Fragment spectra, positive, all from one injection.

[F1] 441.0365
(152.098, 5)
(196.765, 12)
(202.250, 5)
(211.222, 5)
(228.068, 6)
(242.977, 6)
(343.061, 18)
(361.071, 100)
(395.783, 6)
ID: Precursor loses HPO3 to 361.071, H3PO4 to 343.061. Formula: undetermined. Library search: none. Elutes at 10.0 min.

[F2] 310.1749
(98.059, 5) (C5H8NO+)
(109.993, 5)
(116.070, 4) (C5H10NO2+)
(126.054, 10) (C6H8NO2+)
(167.117, 3)
(195.112, 16) (C10H15N2O2+)
(196.764, 4)
(213.122, 100) (C10H17N2O3+ (C5H7NO lost))
(242.802, 2)
ID: Tentatively Pro-Pro-Pro, O=C(O)C1CCCN1C(=O)C1CCCN1C(=O)C1CCCN1 or a related isomer (C15H23N3O4, [M+H]+). Elutes at 10.2 min.
Possible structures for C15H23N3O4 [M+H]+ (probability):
- 0.62 Pro-Pro-Pro, O=C(O)C1CCCN1C(=O)C1CCCN1C(=O)C1CCCN1
- 0.38 none of these

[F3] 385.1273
(109.994, 20)
(134.026, 38) (C4H8NO2S+ (*SCCC(N)C(=O)O))
(136.061, 39)
(137.858, 6)
(138.131, 5)
(159.880, 8)
(196.767, 18)
(225.221, 6)
(227.978, 7)
(249.008, 7)
(250.073, 100)
ID: [M+H]+ of C14H20N6O5S, probably S-adenosylhomocysteine, Nc1ncnc2c1ncn2C1OC(CSCCC(N)C(=O)O)C(O)C1O. Likely class: 5'-deoxyribonucleosides. Elutes at 11.0 min.
Possible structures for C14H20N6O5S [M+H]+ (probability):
- 0.75 S-adenosylhomocysteine, Nc1ncnc2c1ncn2C1OC(CSCCC(N)C(=O)O)C(O)C1O
- 0.25 none of these

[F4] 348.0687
(92.027, 6)
(109.995, 14)
(131.959, 5)
(136.061, 100) (C5H6N5+)
(139.120, 6)
(196.956, 6)
(203.780, 6)
(228.082, 7)
(334.713, 5)
ID: C10H15N5O7P+; most likely C10H14N5O7P as [M+H]+. No structure assigned. Elutes at 11.2 min.
Possible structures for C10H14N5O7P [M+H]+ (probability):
- 0.30 3'-AMP, Nc1ncnc2c1ncn2C1OC(CO)C(OP(=O)(O)O)C1O
- 0.03 2'-Adenylic acid, Nc1ncnc2c1ncn2C1OC(CO)C(O)C1OP(=O)(O)O
- 0.67 none of these

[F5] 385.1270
(96.914, 3)
(106.019, 3)
(109.995, 9)
(134.026, 29) (C4H8NO2S+ (*SCCC(N)C(=O)O))
(136.061, 33) (C5H6N5+ protonated adenine)
(143.054, 3)
(151.999, 3)
(180.101, 3)
(182.982, 3)
(196.766, 7)
(232.062, 5)
(250.073, 100)
(357.287, 3)
ID: [M+H]+ of C14H20N6O5S, probably S-adenosylhomocysteine, Nc1ncnc2c1ncn2C1OC(CSCCC(N)C(=O)O)C(O)C1O. Likely class: 5'-deoxyribonucleosides. Elutes at 11.4 min.
Possible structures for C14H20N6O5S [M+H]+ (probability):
- 0.76 S-adenosylhomocysteine, Nc1ncnc2c1ncn2C1OC(CSCCC(N)C(=O)O)C(O)C1O
- 0.24 none of these

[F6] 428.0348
(109.996, 11)
(136.061, 50) (C5H6N5+)
(165.896, 5)
(168.901, 6)
(196.766, 12)
(259.992, 4)
(270.810, 4)
(288.149, 5)
(348.069, 100) (C10H15N5O7P+ (HPO3 lost))
(374.303, 4)
ID: Likely Adenosine 5'-diphosphate, Nc1ncnc2c1ncn2C1OC(COP(=O)(O)OP(=O)(O)O)C(O)C1O or a close isomer (C10H15N5O10P2, [M+H]+). Likely class: Purine nucleotides. Elutes at 12.6 min.
Possible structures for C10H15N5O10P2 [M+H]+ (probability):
- 0.20 Adenosine 5'-diphosphate, Nc1ncnc2c1ncn2C1OC(COP(=O)(O)OP(=O)(O)O)C(O)C1O
- 0.04 Adenosine 3',5'-diphosphate, Nc1ncnc2c1ncn2C1OC(COP(=O)(O)O)C(OP(=O)(O)O)C1O
- 0.03 Nc1ncnc2c1ncn2C1OC(CO)C(O)C1OP(=O)(O)OP(=O)(O)O
- 0.73 none of these

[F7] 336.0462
(109.995, 13)
(123.054, 9)
(124.039, 100) (C6H6NO2+)
(196.773, 13)
(209.815, 5)
(263.916, 6)
(318.786, 5)
ID: Tentatively nicotinate mononucleotide, O=C([O-])c1ccc[n+](C2OC(COP(=O)(O)O)C(O)C2O)c1 (C11H14NO9P, [M+H]+). Elutes at 12.8 min.
Possible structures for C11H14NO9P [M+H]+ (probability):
- 0.59 nicotinate mononucleotide, O=C([O-])c1ccc[n+](C2OC(COP(=O)(O)O)C(O)C2O)c1
- 0.41 none of these

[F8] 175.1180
(55.988, 4)
(60.055, 15)
(70.064, 17) (C4H8N+)
(71.027, 4)
(72.083, 4)
(85.053, 4)
(85.918, 5)
(101.124, 5)
(109.997, 13)
(112.086, 16) (C5H10N3+ (CH5NO2 lost))
(114.103, 6) (C5H12N3+ (CH3NO2 lost))
(115.086, 5) (C5H11N2O+ (CH4N2O lost))
(116.070, 100) (C5H10NO2+ (CH5N3 lost))
(130.097, 71) (C5H12N3O+ (CH3NO lost))
(140.081, 15) (C6H10N3O+ (H2O + NH3 lost))
(175.118, 29) (precursor)
ID: Tentatively Arginine, NC(N)=NCCCC(N)C(=O)O (C6H14N4O2, [M+H]+). Likely class: Carboxylic acids and derivatives. Elutes at 25.1 min.
Possible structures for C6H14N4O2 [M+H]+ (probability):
- 0.58 Arginine, NC(N)=NCCCC(N)C(=O)O
- 0.04 [1-amino-4-(diaminomethylideneamino)butyl] formate, NC(N)=NCCCC(N)OC=O
- 0.03 3-amino-5-(diaminomethylideneamino)pentanoic acid, N=C(N)NCCC(N)CC(=O)O
- 0.35 none of these

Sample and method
Organism: Schizosaccharomyces pombe
Acquired on: LTQ Orbitrap Classic (Thermo Scientific)
Material: cell extract
Project: MetaboLights MTBLS316 - GNPS Specific biomarkers for stochastic division patterns and starvation-induced quiescence under limited glucose levels in fission yeast
